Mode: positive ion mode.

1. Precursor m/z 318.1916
{80.9469, 4} {100.9511, 4} {113.0596, 100}[C6H9O2+] {114.0629, 16} {120.0817, 8}[C8H10N+] {133.0567, 6} {153.0717, 5} {155.0689, 5}[C8H11O3+]
{166.0638, 4} {175.0438, 5} {182.1578, 5} {185.9689, 5} {187.1260, 4} {196.1228, 5} {234.0901, 6} {238.0314, 4}
{264.9346, 6} {277.1385, 5} {278.9704, 4} {290.9899, 4} {301.0880, 4} {316.2525, 5}
Result: Ion formula probably C15H28NO6+. Estimated probability 0.90. Elutes at 222 s.

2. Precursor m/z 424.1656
{86.0981, 10} {87.0430, 7}[C4H7O2+] {102.0892, 8} {123.1150, 18} {134.0451, 19} {136.0711, 6}[C3H10N3O3+] {152.1065, 6}[C9H14NO+] {165.0219, 14}
{167.0992, 6} {171.0111, 6}[C7H7O3S+] {182.0472, 100}[C5H12NO4S+] {182.1067, 7} {183.0505, 9} {184.0381, 7} {185.0395, 6} {194.0508, 29}
{228.1143, 7} {250.1115, 98} {251.1202, 14}[C13H19N2OS+] {268.0633, 6}[C12H14NO4S+] {277.1579, 7} {424.1687, 44}[C18H26N5O5S+ precursor]
Result: Ion formula probably C18H26N5O5S+. Estimated probability 0.58. Elutes at 200 s.

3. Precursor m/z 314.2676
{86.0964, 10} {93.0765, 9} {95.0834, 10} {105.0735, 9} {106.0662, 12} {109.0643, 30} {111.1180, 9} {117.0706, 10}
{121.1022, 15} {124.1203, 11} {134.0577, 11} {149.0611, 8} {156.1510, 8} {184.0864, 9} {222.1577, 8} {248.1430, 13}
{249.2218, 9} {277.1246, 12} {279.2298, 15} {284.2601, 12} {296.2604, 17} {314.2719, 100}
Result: Neutral losses: H2O + NH3 to 279.2298. By mass alone: 86.0964 C5H12N+. Often a marker: 86.0964 (leucine or isoleucine immonium); isomers are possible. Elutes at 209 s.

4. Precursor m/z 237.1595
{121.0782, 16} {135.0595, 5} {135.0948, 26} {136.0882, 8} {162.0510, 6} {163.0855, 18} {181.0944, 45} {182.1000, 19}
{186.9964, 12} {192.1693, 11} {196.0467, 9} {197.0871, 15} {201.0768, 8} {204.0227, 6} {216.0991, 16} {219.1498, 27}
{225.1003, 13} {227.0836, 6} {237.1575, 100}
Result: Ion formula probably C13H21N2O2+. Much of the strong signal is not assigned to this ion. Elutes at 192 s.

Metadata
Source given for the study: Homo sapiens
Instrument: maXis
Run details: strain: Prevotella veroralis F0319; medium: reinforced clostridial medium; setting: anaerobic; method: C18 reverse phase, positive ESI, maXis Impact HD; material: culture supernatant; extract: SPE, 100% methanol elution
Data set: HMP cultures full set
